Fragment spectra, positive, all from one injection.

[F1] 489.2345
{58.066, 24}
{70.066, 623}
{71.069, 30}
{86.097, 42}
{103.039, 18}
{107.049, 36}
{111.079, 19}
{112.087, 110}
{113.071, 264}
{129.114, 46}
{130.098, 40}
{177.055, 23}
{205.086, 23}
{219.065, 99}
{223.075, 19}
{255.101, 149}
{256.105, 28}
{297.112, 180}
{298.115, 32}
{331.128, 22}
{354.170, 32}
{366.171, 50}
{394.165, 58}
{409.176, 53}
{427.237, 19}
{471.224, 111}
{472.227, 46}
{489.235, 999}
Tentative composition C24H33N4O7+. A better scan would help confirm this. Confidence 0.66. Observed at 138 s.

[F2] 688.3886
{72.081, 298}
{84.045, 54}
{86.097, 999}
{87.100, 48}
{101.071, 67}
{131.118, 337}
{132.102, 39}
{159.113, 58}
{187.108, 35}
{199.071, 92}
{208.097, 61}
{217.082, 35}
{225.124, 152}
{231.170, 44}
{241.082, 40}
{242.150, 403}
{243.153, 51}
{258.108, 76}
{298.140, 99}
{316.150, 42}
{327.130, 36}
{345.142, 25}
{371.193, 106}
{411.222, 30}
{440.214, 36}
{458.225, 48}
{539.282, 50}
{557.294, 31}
Likely formula C30H53N7O11 ([M+H]+, ion C30H54N7O11+). Class: Carboxylic acids and derivatives. Confidence 0.76. Observed at 138 s.

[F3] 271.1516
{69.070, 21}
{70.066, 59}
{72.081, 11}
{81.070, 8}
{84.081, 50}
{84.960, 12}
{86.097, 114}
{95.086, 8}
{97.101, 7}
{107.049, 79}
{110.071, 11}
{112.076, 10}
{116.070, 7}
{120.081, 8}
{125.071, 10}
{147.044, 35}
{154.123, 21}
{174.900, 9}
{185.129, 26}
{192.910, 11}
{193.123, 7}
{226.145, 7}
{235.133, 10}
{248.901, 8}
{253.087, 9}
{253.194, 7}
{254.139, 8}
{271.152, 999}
Low-mass fragments fit 86.097 C5H12N+, 84.081 C5H10N+, 70.066 C4H8N+. Observed at 139 s.

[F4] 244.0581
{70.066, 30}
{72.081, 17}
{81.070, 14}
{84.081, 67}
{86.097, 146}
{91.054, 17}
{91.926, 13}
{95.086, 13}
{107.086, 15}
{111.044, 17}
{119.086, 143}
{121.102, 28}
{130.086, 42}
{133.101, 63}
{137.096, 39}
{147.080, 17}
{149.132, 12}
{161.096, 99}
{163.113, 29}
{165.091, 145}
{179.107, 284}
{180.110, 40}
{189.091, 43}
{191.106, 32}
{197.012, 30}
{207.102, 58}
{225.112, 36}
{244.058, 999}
Ion formula C11H11NNaO4+; adduct and structure open. This ion alone may not settle the call. Observed at 139 s.

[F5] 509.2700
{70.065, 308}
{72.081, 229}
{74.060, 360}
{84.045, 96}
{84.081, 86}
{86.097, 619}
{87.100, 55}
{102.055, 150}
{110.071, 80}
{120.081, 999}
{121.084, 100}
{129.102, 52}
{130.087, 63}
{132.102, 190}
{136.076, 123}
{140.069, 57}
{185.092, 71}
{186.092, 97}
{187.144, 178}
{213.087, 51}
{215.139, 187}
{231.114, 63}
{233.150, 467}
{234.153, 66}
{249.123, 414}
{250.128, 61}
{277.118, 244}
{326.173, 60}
Candidate ion formulas, none certain: C22H41N2O11+ (94% of fragment height). Low-mass fragments fit 120.081 C8H10N+, 86.097 C5H12N+, 74.060 C3H8NO+. Observed at 139 s.

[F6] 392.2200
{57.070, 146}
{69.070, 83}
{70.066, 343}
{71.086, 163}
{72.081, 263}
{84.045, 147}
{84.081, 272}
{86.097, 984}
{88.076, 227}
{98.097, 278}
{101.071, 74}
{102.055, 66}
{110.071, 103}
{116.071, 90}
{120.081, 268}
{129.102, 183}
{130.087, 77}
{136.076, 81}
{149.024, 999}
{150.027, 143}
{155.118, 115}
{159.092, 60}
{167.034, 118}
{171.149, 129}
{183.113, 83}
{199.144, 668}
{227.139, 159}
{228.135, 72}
Tentative composition C20H30N3O5+. Confidence 0.56. Observed at 140 s.

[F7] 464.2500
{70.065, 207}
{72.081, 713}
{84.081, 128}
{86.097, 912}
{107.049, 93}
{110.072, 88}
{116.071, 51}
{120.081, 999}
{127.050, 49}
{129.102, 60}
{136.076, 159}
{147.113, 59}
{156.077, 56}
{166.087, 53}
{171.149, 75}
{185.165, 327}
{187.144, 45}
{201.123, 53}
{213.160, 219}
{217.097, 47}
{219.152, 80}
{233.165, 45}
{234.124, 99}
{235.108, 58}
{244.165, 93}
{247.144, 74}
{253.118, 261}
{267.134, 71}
Likely formula C22H33N5O6 ([M+H]+, ion C22H34N5O6+). Class: Polypeptides. A better scan would help confirm this. Confidence 0.80. Observed at 140 s.
Chance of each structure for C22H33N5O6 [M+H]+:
CCC(C)C(NC(=O)C(C)NC(=O)CNC(=O)C(N)Cc1ccccc1)C(=O)NCC(=O)O (in silico): 0.12
none of these: 0.88

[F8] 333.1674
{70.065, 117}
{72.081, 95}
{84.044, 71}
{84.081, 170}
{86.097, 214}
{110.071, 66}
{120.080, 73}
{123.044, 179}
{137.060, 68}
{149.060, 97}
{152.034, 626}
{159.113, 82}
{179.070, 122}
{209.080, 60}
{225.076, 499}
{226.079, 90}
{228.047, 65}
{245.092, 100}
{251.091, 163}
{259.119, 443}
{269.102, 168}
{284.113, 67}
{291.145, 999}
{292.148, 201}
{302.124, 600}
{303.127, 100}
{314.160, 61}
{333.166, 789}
Losses from the precursor: CH5N to 302.124. Low-mass fragments fit 86.097 C5H12N+, 84.081 C5H10N+, 70.065 C4H8N+. Observed at 141 s.

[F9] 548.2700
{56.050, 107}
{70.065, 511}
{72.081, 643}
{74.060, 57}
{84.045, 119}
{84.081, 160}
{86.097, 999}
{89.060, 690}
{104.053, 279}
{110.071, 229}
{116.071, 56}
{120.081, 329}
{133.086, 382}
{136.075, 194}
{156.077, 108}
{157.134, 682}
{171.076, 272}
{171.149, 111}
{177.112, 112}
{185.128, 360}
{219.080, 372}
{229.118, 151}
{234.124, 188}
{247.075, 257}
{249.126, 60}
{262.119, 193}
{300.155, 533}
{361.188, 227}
Low-mass fragments fit 89.060 C4H9O2+, 86.097 C5H12N+, 72.081 C4H10N+. Observed at 141 s.

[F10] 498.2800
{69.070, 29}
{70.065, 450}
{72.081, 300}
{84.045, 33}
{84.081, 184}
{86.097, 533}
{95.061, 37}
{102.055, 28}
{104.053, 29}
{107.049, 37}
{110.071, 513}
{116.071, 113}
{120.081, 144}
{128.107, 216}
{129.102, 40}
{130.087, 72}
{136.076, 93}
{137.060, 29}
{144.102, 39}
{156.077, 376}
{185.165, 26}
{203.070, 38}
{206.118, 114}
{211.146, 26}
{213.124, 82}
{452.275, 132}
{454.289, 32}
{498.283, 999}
Candidate ion formulas, none certain: C24H40N3O8+ (100% of fragment height); C28H40N3O3S+ (100% of fragment height). Losses from the precursor: CH2O2 to 452.275. Low-mass fragments fit 86.097 C5H12N+, 72.081 C4H10N+, 70.065 C4H8N+. Observed at 142 s.

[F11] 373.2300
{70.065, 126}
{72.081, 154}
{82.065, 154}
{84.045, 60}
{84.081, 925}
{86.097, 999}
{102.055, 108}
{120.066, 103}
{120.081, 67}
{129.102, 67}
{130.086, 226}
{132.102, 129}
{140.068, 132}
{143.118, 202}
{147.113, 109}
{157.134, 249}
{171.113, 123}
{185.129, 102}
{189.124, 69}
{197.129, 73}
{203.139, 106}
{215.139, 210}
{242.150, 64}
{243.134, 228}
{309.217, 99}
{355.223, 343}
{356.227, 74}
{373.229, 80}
Tentative composition C18H33N2O6+. Confidence 0.68. Observed at 142 s.

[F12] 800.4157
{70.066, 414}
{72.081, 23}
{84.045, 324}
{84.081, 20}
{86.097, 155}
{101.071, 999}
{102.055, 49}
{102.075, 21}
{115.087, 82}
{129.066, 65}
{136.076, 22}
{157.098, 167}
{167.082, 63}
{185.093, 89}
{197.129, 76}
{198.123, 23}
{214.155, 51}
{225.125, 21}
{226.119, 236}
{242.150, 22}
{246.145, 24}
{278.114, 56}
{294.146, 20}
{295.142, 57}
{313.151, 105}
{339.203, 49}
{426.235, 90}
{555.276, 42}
Likely formula C34H57N9O13 ([M+H]+, ion C34H58N9O13+). Confidence 0.78. Observed at 142 s.

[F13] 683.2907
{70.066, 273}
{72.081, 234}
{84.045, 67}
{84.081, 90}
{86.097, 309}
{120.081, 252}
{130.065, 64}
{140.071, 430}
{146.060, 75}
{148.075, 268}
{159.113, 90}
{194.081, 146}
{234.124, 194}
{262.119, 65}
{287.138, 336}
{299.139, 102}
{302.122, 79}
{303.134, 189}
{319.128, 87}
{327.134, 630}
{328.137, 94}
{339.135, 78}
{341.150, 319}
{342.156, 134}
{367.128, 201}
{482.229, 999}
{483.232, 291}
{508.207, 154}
Tentative composition C29H43N6O13+. This spectrum alone may not be enough to confirm it. Confidence 0.66. Observed at 142 s.

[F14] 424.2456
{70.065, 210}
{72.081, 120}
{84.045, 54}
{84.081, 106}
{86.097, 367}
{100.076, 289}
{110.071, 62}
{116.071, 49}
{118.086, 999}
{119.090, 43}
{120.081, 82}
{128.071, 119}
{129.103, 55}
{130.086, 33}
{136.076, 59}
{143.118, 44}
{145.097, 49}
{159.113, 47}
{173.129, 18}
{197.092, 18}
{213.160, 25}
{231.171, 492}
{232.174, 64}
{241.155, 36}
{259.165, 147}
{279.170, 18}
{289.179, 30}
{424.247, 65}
Likely formula C21H33N3O6 ([M+H]+, ion C21H34N3O6+). Class: Carboxylic acids and derivatives. A better scan would help confirm this. Confidence 0.86. Observed at 143 s.

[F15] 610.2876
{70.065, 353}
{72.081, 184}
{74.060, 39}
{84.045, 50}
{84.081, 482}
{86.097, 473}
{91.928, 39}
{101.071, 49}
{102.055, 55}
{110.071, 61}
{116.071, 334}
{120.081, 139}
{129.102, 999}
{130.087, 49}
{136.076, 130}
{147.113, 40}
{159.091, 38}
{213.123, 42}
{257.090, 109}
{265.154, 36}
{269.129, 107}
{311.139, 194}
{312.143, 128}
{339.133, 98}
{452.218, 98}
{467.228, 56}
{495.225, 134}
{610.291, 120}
Likely formula C31H39N5O8 ([M+H]+, ion C31H40N5O8+). Class: Carboxylic acids and derivatives. A better scan would help confirm this. Confidence 0.91. Observed at 143 s.

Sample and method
Organism or sample type: Mus musculus
MS platform: Q Exactive
Preparation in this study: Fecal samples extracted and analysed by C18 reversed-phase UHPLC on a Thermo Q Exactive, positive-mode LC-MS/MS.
Run details: material: feces; strain: C57BL/6N; method: C18 RP UHPLC, Q Exactive, positive mode; time: day 2 of sleep disruption; treatment: sleep disruption; medium: regular chow diet; latitude and longitude as deposited: 42.06 N, 87.67 W
Dataset: ONR MouseStudy
